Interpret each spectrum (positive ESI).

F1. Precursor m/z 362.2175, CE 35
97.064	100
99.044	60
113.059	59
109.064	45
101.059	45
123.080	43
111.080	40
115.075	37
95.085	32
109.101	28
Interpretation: Likely formula C17H28O7 ([M+NH4]+, ion C17H32NO7+). Eluted at 688 s.

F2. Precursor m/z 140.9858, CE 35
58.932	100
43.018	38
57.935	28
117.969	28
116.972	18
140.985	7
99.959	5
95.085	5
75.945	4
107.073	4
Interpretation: Reads as inorganic or metal-containing ion. Eluted at 689 s.

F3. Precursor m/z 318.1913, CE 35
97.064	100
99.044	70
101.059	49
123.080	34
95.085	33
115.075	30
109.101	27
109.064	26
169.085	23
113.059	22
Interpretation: Likely formula C15H24O6 ([M+NH4]+, ion C15H28NO6+). Eluted at 691 s.
Structure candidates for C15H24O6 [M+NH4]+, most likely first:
CC=COC1C(C2COC(C)(C)O2)OC2OC(C)(C)OC21 (0.11)
not listed (0.89)

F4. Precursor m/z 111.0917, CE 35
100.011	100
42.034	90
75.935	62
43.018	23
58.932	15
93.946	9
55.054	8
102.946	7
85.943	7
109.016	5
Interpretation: Best ion formula, uncertain: C6H11N2+. Much of the strong signal is not assigned to this ion. The spectrum may be mixed. Eluted at 691 s.

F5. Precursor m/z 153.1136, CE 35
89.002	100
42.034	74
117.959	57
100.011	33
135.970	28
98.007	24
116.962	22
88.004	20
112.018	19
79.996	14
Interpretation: By mass alone: 42.034 C2H4N+. No formula scored well. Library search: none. Eluted at 691 s.

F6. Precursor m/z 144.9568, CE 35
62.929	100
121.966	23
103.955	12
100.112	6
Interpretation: Reads as inorganic or metal-containing ion. The spectrum may be mixed. Eluted at 692 s.

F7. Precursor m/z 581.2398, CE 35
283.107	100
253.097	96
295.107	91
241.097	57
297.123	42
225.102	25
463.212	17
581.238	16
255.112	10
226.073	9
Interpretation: Best ion formula, uncertain: C33H33N4O6+. Eluted at 694 s.

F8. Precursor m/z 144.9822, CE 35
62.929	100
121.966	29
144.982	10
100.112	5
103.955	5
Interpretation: Reads as inorganic or metal-containing ion. Eluted at 695 s.

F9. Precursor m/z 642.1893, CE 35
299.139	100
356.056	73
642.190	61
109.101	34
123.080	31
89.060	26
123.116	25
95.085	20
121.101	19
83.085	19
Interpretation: By mass alone: 123.116 C9H15+, 123.080 C8H11O+, 121.101 C9H13+, 109.101 C8H13+, 95.085 C7H11+, 89.060 C4H9O2+, 83.085 C6H11+. No formula scored well. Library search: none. Eluted at 696 s.

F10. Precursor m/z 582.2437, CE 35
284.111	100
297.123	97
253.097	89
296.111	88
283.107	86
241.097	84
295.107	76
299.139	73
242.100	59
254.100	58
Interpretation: Best ion formula, uncertain: C33H33N4O6+. What was isolated is the M+1 isotope of that ion. Eluted at 696 s.

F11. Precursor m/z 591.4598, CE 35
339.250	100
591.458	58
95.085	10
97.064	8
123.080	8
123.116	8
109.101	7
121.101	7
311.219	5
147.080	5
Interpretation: By mass alone: 123.116 C9H15+, 123.080 C8H11O+, 121.101 C9H13+, 109.101 C8H13+, 97.064 C6H9O+, 95.085 C7H11+. No formula scored well. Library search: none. Eluted at 699 s.

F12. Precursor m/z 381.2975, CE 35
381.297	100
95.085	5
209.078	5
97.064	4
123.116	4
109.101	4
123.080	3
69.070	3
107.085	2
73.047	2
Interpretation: Probably MG 18:0, C21H42O4, as [M+Na]+. This ion alone may not settle the call. Eluted at 699 s.

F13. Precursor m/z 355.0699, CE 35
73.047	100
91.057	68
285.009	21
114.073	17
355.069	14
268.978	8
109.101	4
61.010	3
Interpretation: Reads as siloxane background ion. Eluted at 701 s.

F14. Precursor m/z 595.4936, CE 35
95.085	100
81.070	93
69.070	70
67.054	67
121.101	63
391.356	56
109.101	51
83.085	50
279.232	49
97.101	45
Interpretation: Likely formula C36H66O6 ([M+H]+, ion C36H67O6+). Eluted at 704 s.

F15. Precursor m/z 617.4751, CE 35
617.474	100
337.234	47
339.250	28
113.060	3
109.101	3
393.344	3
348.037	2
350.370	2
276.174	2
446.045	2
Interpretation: Probably FA 36:3;O4, C36H66O6, as [M+Na]+. This ion alone may not settle the call. Eluted at 707 s.

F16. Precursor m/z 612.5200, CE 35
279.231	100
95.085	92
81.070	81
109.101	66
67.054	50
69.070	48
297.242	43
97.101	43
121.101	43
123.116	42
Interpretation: Probably FA 36:3;O4, C36H66O6, as [M+NH4]+. Eluted at 707 s.

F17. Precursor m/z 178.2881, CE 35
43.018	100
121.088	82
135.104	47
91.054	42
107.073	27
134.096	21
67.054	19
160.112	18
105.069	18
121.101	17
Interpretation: No formula scored well. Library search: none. The spectrum may be mixed. Eluted at 708 s.

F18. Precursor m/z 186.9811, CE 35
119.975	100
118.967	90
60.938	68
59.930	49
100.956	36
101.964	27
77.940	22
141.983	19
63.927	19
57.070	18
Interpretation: Reads as inorganic or metal-containing ion. Eluted at 708 s.

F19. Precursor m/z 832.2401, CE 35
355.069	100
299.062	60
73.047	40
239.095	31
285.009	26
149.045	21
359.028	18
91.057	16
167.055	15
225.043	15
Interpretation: Reads as siloxane background ion. Eluted at 713 s.

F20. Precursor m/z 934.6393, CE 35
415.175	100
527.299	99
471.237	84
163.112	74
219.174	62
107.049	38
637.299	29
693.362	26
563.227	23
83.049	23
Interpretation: [M+NH4]+ of C56H84O10; best candidate, uncertain: CC(C)(C)c1cc(CCC(=O)OCC(CO)(COC(=O)CCc2cc(C(C)(C)C)c(O)c(C(C)(C)C)c2)COC(=O)CCc2cc(C(C)(C)C)c(O)c(C(C)(C)C)c2)cc(C(C)(C)C)c1O. Eluted at 717 s.
Structure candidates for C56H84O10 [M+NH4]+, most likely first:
CC(C)(C)c1cc(CCC(=O)OCC(CO)(COC(=O)CCc2cc(C(C)(C)C)c(O)c(C(C)(C)C)c2)COC(=O)CCc2cc(C(C)(C)C)c(O)c(C(C)(C)C)c2)cc(C(C)(C)C)c1O (0.61)
not listed (0.39)

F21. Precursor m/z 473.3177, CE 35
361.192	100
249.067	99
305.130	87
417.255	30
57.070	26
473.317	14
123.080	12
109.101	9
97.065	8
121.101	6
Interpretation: Precursor loses C4H8 to 417.255. Likely formula C29H45O3P ([M+H]+, ion C29H46O3P+). Class: Benzene and substituted derivatives. Eluted at 717 s.
Structure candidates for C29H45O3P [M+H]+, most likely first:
CC(C)(C)c1ccc(OP(C)(=O)Oc2ccc(C(C)(C)C)cc2C(C)(C)C)c(C(C)(C)C)c1 (0.25)
bis(2,4-ditert-butylphenyl) methyl phosphite, COP(Oc1ccc(C(C)(C)C)cc1C(C)(C)C)Oc1ccc(C(C)(C)C)cc1C(C)(C)C (0.14)
Cc1cc(C(C)(C)C)c(OP(O)Oc2ccc(C(C)(C)C)cc2C(C)(C)C)c(C(C)(C)C)c1 (0.11)
not listed (0.50)

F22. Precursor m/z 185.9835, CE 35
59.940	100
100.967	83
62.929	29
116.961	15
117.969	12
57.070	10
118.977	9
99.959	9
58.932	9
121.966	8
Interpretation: Reads as inorganic or metal-containing ion. Eluted at 719 s.

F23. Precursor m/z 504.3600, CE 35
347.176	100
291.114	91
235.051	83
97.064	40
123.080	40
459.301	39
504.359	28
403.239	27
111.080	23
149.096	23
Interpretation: Precursor loses C2H7N to 459.301. By mass alone: 149.096 C10H13O+, 123.080 C8H11O+, 111.080 C7H11O+, 97.064 C6H9O+. Tentative formulas, best first: C30H51NO3P+ (100% of fragment height). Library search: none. Eluted at 720 s.

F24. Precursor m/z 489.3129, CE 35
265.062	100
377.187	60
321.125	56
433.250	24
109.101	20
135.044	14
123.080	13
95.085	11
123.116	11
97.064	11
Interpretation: Precursor loses C4H8 to 433.250. Likely formula C29H45O4P ([M+H]+, ion C29H46O4P+). Eluted at 724 s.
Structure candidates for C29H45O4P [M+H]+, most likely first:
bis(2,4-ditert-butylphenyl) methyl phosphate, COP(=O)(Oc1ccc(C(C)(C)C)cc1C(C)(C)C)Oc1ccc(C(C)(C)C)cc1C(C)(C)C (0.13)
not listed (0.87)

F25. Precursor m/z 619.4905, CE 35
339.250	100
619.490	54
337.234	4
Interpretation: Best ion formula, uncertain: C36H68NaO6+. This scan alone may not settle the call. Eluted at 726 s.

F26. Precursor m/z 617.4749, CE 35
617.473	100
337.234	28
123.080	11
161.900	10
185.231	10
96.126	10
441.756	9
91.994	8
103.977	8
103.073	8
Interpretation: Best ion formula, uncertain: C36H66NaO6+. This scan alone may not settle the call. Eluted at 727 s.

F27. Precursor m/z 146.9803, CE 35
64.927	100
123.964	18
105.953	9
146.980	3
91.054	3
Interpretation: Reads as inorganic or metal-containing ion. This scan alone may not settle the call. Eluted at 728 s.

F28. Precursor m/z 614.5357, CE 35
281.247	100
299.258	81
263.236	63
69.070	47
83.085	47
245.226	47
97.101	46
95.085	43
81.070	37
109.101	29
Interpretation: Best ion formula, uncertain: C36H72NO6+. Eluted at 729 s.

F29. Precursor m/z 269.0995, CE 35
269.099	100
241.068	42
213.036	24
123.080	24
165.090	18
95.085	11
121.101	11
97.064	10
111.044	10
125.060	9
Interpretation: Precursor loses C2H4 to 241.068, C4H8 to 213.036. [M+H]+ of C17H16OS; probably 2,4-Diethyl-thioxanthen-9-one, CCc1cc(CC)c2sc3ccccc3c(=O)c2c1 or a near isomer. This scan alone may not settle the call. Eluted at 732 s.
Structure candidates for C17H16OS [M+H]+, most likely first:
2,4-Diethyl-thioxanthen-9-one, CCc1cc(CC)c2sc3ccccc3c(=O)c2c1 (0.34)
not listed (0.66)

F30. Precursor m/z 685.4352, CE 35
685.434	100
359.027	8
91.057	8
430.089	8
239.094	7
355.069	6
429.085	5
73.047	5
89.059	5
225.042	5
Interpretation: Reads as siloxane background ion. Eluted at 733 s.

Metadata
Organism: Homo sapiens
MS platform: Thermo Orbitrap Fusion Lumos Tribrid
Sample metadata: time: day 28 after CAR T infusion; material: bone marrow serum; method: reversed-phase positive; clinical group: leukemia, long-term responder to CD19 CAR T therapy; treatment: CD19 CAR T cell therapy; outcome: Long-term responders
Project: Immunometabolic determinants of long-term response in bone marrow of the leukemia patients receiving CD19 CAR T cell therapy
Accession: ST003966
